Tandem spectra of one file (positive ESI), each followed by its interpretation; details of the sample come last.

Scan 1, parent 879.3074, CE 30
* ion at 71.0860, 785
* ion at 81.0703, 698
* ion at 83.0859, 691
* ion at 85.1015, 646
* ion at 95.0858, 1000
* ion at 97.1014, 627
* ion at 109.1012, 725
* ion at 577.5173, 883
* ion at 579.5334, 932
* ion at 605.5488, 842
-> Unassigned. The spectrum may be mixed. tR 21.2 min.

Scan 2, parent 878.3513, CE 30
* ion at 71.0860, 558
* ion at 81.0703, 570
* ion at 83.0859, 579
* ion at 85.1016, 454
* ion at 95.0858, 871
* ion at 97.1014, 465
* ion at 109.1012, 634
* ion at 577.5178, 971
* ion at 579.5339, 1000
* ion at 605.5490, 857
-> No confident match or formula. tR 21.2 min.

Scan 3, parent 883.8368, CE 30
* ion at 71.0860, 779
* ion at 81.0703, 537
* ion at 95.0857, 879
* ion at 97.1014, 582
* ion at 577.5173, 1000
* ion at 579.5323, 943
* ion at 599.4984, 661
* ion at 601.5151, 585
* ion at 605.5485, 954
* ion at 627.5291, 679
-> Not annotated. The spectrum may be mixed. tR 21.2 min.

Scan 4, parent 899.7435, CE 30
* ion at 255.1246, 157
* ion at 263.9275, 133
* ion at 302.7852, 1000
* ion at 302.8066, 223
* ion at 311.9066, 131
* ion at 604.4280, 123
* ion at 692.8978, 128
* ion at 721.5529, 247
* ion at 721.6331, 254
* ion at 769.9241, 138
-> Composition C55H104KO6+; not identified further. This ion alone may not settle the call. Much of the strong signal is not assigned to this ion. tR 21.2 min.

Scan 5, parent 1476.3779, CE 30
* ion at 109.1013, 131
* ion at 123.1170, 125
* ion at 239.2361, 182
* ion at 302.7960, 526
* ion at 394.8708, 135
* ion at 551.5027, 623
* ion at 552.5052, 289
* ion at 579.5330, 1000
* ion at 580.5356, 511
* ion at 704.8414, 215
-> No annotation. tR 21.2 min.

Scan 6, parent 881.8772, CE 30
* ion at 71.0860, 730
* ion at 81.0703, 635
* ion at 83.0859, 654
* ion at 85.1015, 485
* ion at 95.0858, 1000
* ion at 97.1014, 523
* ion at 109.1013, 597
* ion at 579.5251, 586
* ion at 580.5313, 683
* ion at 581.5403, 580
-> Unknown. tR 21.2 min.

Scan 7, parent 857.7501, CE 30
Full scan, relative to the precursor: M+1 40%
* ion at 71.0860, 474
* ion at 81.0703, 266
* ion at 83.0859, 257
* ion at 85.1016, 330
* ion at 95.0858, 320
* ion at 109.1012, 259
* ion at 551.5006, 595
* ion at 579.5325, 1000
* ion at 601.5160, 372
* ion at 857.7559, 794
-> Unassigned. tR 21.2 min.

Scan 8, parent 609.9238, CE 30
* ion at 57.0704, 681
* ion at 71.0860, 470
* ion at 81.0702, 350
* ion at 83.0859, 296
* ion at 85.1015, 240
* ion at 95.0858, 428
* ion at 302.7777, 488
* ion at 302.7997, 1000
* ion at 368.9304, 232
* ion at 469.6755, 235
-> Not annotated. tR 21.2 min.

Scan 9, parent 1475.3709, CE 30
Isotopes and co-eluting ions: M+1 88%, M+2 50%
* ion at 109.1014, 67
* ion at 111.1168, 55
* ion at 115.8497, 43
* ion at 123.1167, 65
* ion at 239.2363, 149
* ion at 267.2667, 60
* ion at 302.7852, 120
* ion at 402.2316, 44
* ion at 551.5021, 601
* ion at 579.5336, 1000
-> Unknown. tR 21.3 min.

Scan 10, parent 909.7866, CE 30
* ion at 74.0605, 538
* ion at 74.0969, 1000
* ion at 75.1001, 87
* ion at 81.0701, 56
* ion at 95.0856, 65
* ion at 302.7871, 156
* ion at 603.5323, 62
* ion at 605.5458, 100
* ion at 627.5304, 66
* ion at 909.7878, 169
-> Composition C57H106NaO6+; not identified further. This ion alone may not settle the call. Much of the strong signal is not assigned to this ion. The spectrum may be mixed. tR 21.3 min.

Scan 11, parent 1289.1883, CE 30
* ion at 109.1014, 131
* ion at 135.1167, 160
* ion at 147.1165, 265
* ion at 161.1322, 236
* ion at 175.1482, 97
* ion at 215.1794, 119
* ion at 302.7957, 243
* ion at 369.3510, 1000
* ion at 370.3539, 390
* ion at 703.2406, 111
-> No confident match or formula. tR 21.3 min.

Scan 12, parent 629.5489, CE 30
* ion at 67.0548, 666 "C5H7+"
* ion at 69.0705, 490 "C5H9+"
* ion at 81.0703, 902 "C6H9+"
* ion at 83.0859, 507 "C6H11+"
* ion at 95.0858, 1000 "C7H11+"
* ion at 97.1014, 420 "C7H13+"
* ion at 107.0856, 253 "C8H11+"
* ion at 109.1012, 701 "C8H13+"
* ion at 121.1012, 404 "C9H13+"
* ion at 135.1166, 343 "C10H15+"
-> Ion formula probably C41H73O4+. tR 21.3 min.

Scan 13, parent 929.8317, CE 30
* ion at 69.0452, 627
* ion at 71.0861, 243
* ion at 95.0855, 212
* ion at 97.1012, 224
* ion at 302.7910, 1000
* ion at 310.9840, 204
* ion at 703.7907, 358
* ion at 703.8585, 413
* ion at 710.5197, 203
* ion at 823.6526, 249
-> Unassigned. tR 21.3 min.

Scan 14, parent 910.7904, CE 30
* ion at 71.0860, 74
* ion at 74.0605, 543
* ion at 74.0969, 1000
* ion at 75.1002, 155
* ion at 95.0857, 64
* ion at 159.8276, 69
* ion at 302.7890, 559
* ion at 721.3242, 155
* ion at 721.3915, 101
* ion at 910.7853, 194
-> Unknown. tR 21.3 min.

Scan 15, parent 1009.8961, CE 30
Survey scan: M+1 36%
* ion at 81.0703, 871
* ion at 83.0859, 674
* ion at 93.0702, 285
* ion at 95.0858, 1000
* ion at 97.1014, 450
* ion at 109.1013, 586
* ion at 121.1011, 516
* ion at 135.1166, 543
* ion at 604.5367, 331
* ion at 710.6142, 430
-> Not annotated. tR 21.3 min.

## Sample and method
Instrument: Thermo Q Exactive HF-X Orbitrap
Sample: run type: pooled QC; method: data-dependent MS2, positive mode; material: Hep3B Cells; chromatography: Reversed phase; Thermo Accucore C30 (150 x 2.1mm,2.6um)
Dataset: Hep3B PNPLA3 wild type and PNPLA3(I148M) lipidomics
